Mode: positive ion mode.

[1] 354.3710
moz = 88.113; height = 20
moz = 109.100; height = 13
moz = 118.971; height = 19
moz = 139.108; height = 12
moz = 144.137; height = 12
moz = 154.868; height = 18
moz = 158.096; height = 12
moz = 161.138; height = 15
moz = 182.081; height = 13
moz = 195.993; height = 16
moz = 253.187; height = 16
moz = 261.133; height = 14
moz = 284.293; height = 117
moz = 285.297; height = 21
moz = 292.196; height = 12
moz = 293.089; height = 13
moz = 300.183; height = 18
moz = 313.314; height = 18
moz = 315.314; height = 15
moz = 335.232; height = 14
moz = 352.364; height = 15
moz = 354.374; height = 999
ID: Best ion formula, uncertain: C23H48NO+. Retention 710 s.

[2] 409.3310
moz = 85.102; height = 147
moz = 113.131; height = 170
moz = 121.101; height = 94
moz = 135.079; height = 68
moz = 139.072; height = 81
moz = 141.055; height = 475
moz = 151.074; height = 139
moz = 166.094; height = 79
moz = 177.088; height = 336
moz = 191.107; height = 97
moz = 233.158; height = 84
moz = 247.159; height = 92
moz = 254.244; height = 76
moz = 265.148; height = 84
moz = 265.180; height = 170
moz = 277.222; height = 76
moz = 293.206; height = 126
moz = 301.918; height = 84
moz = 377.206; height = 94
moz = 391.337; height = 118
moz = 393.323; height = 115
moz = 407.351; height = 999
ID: By mass alone: 121.101 C9H13+, 113.131 C8H17+. Retention 721 s.

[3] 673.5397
moz = 133.100; height = 34
moz = 135.115; height = 72
moz = 149.130; height = 40
moz = 159.117; height = 36
moz = 163.146; height = 36
moz = 175.149; height = 42
moz = 187.151; height = 51
moz = 195.135; height = 59
moz = 215.180; height = 37
moz = 217.195; height = 31
moz = 221.152; height = 40; ann = C14H21O2+
moz = 261.186; height = 39
moz = 263.240; height = 56
moz = 275.200; height = 33
moz = 281.245; height = 160; ann = C18H33O2+
moz = 299.257; height = 63; ann = C18H35O3+
moz = 339.268; height = 45; ann = C24H35O+
moz = 355.263; height = 77; ann = C24H35O2+
moz = 357.278; height = 999; ann = C24H37O2+
moz = 358.281; height = 228
moz = 655.531; height = 32
moz = 671.438; height = 32
ID: [M+H]+ of C42H72O6; probably CCCCCCCCC=CCCCCCCCC(=O)OC1CCC2(C)C(C1)CC(O)C1C2CC(O)C2(C)C(C(C)CCC(=O)O)CCC12 or a near isomer. Class: Steroids and steroid derivatives. Retention 712 s.

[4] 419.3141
moz = 85.071; height = 50
moz = 85.101; height = 258; ann = C6H13+
moz = 109.104; height = 59
moz = 127.149; height = 335
moz = 131.085; height = 101; ann = C10H11+
moz = 133.105; height = 50
moz = 137.058; height = 42
moz = 149.023; height = 999; ann = C8H5O3+
moz = 149.133; height = 89; ann = C11H17+
moz = 150.026; height = 71
moz = 151.076; height = 63
moz = 153.059; height = 42
moz = 155.062; height = 41
moz = 161.092; height = 53
moz = 167.033; height = 77; ann = C8H7O4+
moz = 203.179; height = 65; ann = C15H23+
moz = 247.125; height = 44
moz = 275.164; height = 101; ann = C17H23O3+
moz = 293.167; height = 127
moz = 337.307; height = 59
moz = 417.254; height = 41
moz = 417.364; height = 165
ID: Ion C26H43O4+, likely [M+H]+ of C26H42O4; structure open. Class: Benzene and substituted derivatives. Retention 724 s.
Possible structures for C26H42O4 [M+H]+ (probability): Diisononyl phthalate, CC(C)CCCCCCOC(=O)c1ccccc1C(=O)OCCCCCCC(C)C (21%) | Di(2,6-dimethyl-4-heptyl) phthalate, CC(C)CC(CC(C)C)OC(=O)c1ccccc1C(=O)OC(CC(C)C)CC(C)C (8%) | Dinonyl phthalate, CCCCCCCCCOC(=O)c1ccccc1C(=O)OCCCCCCCCC (4%) | not listed (67%)

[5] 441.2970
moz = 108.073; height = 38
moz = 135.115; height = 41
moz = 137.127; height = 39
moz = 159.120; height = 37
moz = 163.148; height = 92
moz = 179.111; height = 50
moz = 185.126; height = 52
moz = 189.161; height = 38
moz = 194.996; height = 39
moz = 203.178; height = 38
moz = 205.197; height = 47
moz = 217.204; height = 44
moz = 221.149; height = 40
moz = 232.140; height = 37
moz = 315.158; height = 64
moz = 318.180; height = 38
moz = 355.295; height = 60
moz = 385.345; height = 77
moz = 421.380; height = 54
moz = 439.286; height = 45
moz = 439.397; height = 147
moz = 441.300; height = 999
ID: Neutral losses: C3H2O3 to 355.295. By mass alone: 163.148 C12H19+. Retention 718 s.

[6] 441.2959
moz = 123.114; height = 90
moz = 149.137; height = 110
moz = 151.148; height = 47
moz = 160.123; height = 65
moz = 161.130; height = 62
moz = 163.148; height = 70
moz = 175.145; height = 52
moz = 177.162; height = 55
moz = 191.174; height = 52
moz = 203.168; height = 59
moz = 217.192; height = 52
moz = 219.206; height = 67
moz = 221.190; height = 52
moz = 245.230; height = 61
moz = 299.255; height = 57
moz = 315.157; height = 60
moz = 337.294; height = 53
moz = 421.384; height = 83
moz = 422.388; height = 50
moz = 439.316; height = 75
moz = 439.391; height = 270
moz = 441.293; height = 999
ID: By mass alone: 163.148 C12H19+, 151.148 C11H19+. Retention 720 s.

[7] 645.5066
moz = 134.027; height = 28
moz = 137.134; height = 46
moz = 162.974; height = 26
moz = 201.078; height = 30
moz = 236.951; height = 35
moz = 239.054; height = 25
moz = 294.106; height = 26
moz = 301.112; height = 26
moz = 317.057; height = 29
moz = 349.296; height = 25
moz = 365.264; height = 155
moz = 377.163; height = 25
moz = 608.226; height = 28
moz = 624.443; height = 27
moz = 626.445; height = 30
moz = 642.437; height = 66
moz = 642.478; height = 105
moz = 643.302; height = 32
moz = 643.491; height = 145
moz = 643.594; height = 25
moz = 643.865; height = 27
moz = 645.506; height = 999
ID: Best ion formula, uncertain: C38H70NaO6+. A better scan would help confirm this. Retention 723 s.

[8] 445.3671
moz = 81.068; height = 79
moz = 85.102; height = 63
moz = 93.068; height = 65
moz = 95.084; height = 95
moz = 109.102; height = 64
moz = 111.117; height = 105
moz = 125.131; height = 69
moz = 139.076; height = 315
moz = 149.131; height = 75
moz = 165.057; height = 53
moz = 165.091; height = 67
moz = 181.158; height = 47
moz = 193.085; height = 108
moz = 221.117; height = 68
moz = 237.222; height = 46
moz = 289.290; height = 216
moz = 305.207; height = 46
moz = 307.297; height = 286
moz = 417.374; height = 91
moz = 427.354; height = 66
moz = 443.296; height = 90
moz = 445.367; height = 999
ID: Composition C29H49O3+; not identified further. A better scan would help confirm this. Retention 722 s.

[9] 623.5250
moz = 95.086; height = 136; ann = C7H11+
moz = 109.100; height = 100; ann = C8H13+
moz = 121.102; height = 96; ann = C9H13+
moz = 133.100; height = 111; ann = C10H13+
moz = 161.131; height = 113; ann = C12H17+
moz = 164.154; height = 122
moz = 175.129; height = 100
moz = 201.107; height = 133
moz = 248.912; height = 100
moz = 261.221; height = 278; ann = C18H29O+
moz = 279.204; height = 100
moz = 279.228; height = 231
moz = 280.229; height = 176
moz = 307.261; height = 518; ann = C20H35O2+
moz = 325.274; height = 999; ann = C20H37O3+
moz = 326.275; height = 258
moz = 333.949; height = 93
moz = 558.021; height = 118
moz = 620.373; height = 147
moz = 620.449; height = 213
moz = 621.416; height = 131
moz = 621.937; height = 96
ID: Best ion formula, uncertain: C38H71O6+. Retention 710 s.
Possible structures for C38H70O6 [M+H]+ (probability): CCCCCCC(O)CC=CCCCCCCCC(=O)OCCOC(=O)CCCCCCCC=CCC(O)CCCCCC (46%) | not listed (54%)

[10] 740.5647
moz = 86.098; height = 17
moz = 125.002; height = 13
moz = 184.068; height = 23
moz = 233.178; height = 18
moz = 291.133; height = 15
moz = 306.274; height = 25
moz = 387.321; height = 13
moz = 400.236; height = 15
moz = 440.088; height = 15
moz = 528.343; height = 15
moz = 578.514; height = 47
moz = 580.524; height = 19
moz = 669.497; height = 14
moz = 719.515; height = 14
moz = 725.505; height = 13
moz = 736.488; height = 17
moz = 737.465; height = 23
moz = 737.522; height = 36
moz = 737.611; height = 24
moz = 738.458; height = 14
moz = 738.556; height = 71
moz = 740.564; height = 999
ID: Composition C40H79NNaO9+; not identified further. Another ion of the same compound would help confirm this. Retention 713 s.

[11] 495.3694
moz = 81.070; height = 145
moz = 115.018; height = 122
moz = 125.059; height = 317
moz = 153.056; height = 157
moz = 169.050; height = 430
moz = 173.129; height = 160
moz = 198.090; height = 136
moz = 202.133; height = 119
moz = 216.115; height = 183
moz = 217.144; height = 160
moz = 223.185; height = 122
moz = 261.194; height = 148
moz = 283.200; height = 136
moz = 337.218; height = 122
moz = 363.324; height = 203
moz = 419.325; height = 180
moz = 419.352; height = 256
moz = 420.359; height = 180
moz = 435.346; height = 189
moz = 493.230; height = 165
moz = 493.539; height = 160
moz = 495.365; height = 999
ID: By mass alone: 169.050 C9H5N4+, 125.059 C7H9O2+, 81.070 C6H9+. Retention 722 s.

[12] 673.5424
moz = 135.114; height = 82
moz = 161.131; height = 75
moz = 162.134; height = 62
moz = 165.128; height = 55
moz = 175.145; height = 56
moz = 245.226; height = 56; ann = C18H29+
moz = 263.236; height = 102; ann = C18H31O+
moz = 281.248; height = 117
moz = 299.254; height = 74
moz = 321.261; height = 54
moz = 339.268; height = 57; ann = C24H35O+
moz = 355.259; height = 118
moz = 356.266; height = 53
moz = 357.278; height = 999; ann = C24H37O2+
moz = 358.283; height = 233
moz = 373.274; height = 57; ann = C24H37O3+
moz = 375.291; height = 72
moz = 512.520; height = 66
moz = 655.525; height = 72; ann = C42H71O5+ loss of H2O
moz = 670.437; height = 61
moz = 671.468; height = 77
moz = 671.517; height = 70
ID: [M+H]+ of C42H72O6; a weak lead is CCCCCCCCC=CCCCCCCCC(=O)OC1CCC2(C)C(C1)CC(O)C1C2CC(O)C2(C)C(C(C)CCC(=O)O)CCC12 or something close to it. A better scan would help confirm this. Retention 709 s.

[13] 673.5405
moz = 97.099; height = 46
moz = 109.102; height = 51
moz = 135.117; height = 56; ann = C10H15+
moz = 147.118; height = 53
moz = 161.131; height = 35
moz = 163.149; height = 56
moz = 175.149; height = 47
moz = 215.182; height = 54
moz = 221.147; height = 42
moz = 235.167; height = 37
moz = 245.230; height = 40
moz = 275.199; height = 61; ann = C18H27O2+
moz = 281.245; height = 102
moz = 299.256; height = 166; ann = C18H35O3+
moz = 339.267; height = 127; ann = C24H35O+
moz = 355.261; height = 106; ann = C24H35O2+
moz = 357.279; height = 999; ann = C24H37O2+
moz = 358.282; height = 258
moz = 375.301; height = 42
moz = 389.265; height = 36
moz = 494.499; height = 42
moz = 671.497; height = 56
ID: [M+H]+ of C42H72O6; a weak lead is CCCCCCCCC=CCCCCCCCC(=O)OC1CCC2(C)C(C1)CC(O)C1C2CC(O)C2(C)C(C(C)CCC(=O)O)CCC12 or something close to it. Class: Steroids and steroid derivatives. A better scan would help confirm this. Retention 710 s.

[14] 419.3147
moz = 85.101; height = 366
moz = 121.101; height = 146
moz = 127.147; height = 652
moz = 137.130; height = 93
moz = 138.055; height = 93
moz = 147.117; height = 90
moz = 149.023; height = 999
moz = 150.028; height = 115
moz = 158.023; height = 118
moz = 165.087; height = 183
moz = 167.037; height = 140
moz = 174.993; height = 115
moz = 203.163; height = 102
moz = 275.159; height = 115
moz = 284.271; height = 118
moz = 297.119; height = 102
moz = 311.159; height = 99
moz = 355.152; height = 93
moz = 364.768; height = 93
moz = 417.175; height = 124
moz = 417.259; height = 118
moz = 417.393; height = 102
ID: Composition C26H43O4+; not identified further. Retention 719 s.

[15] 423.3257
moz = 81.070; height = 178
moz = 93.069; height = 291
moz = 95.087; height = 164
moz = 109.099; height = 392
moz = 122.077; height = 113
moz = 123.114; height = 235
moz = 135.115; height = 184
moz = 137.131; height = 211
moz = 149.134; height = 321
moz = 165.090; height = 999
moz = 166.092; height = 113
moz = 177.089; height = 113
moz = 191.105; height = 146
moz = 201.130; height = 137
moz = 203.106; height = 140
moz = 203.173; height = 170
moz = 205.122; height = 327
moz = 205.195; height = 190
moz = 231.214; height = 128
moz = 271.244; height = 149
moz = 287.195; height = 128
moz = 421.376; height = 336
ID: Composition C29H43O2+; not identified further. A better scan would help confirm this. Retention 717 s.

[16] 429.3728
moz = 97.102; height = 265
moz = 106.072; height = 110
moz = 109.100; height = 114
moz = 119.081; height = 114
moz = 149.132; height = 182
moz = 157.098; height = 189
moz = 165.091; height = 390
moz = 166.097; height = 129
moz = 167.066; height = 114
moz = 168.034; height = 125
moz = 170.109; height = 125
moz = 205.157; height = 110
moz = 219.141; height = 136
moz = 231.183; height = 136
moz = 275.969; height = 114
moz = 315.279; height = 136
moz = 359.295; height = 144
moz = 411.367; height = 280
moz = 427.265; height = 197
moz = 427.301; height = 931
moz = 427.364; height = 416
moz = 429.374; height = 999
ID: Best ion formula, uncertain: C29H49O2+. Retention 723 s.

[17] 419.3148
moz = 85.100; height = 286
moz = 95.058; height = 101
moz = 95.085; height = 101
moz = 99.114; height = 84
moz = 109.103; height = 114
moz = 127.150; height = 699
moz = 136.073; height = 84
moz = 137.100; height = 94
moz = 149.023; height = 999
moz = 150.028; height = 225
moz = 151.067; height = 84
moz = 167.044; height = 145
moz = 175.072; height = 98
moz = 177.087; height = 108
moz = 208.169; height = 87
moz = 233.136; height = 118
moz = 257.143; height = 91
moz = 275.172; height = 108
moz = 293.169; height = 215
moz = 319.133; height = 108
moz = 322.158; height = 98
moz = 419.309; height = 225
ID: Composition C26H43O4+; not identified further. Retention 718 s.

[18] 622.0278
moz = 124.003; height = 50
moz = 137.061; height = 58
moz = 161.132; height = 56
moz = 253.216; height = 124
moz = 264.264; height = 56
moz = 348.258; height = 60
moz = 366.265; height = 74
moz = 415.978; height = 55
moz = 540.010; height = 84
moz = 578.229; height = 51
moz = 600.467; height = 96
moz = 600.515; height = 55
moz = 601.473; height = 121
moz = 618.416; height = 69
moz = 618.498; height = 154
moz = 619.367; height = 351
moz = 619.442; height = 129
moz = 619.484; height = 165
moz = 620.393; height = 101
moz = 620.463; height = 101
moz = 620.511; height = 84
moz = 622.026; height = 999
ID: By mass alone: 161.132 C12H17+. Retention 718 s.

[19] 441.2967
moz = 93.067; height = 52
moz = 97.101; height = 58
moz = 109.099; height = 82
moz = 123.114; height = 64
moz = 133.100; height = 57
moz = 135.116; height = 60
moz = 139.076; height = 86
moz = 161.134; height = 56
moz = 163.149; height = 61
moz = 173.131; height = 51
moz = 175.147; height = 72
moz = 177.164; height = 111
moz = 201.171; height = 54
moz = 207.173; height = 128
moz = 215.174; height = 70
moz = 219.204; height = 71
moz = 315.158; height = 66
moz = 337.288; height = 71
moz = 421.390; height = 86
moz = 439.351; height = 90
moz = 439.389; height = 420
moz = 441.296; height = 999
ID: Best ion formula, uncertain: C26H42NaO4+. A better scan would help confirm this. Retention 721 s.

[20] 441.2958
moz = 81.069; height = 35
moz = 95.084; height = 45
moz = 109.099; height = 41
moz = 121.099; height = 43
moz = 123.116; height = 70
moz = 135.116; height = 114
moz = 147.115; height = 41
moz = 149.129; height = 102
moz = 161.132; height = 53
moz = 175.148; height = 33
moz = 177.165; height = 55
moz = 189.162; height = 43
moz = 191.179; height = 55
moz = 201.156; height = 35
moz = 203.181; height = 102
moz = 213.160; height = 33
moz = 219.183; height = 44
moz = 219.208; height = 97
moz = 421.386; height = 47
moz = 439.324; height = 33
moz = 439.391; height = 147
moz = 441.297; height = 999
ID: Best ion formula, uncertain: C26H42NaO4+. A better scan would help confirm this. Retention 719 s.

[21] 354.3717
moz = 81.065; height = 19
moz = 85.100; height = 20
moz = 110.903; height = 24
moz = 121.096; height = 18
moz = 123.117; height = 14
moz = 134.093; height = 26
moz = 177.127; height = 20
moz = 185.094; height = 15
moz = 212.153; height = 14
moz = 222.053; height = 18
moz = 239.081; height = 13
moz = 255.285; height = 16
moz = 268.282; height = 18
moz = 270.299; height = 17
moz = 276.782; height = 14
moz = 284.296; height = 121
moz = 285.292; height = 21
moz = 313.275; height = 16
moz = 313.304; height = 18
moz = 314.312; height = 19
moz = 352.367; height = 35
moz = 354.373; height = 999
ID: Best ion formula, uncertain: C23H48NO+. A better scan would help confirm this. Retention 713 s.

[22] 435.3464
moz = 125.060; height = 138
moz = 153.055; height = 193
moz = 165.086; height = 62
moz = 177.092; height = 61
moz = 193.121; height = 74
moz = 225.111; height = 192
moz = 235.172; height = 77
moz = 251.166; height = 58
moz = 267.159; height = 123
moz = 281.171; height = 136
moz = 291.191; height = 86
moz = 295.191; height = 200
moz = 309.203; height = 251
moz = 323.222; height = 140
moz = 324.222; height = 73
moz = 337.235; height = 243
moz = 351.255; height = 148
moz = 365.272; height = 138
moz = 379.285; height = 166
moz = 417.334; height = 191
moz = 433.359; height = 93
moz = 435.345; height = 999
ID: Best ion formula, uncertain: C27H47O4+. A better scan would help confirm this. Retention 709 s.

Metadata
Species: Mus musculus
Mass spectrometer: Bruker impact HD (Q-TOF)
Preparation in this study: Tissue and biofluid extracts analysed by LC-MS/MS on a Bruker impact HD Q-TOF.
Run details: treatment: saline (vehicle control); material: feces; time: embryonic day 17.5
Data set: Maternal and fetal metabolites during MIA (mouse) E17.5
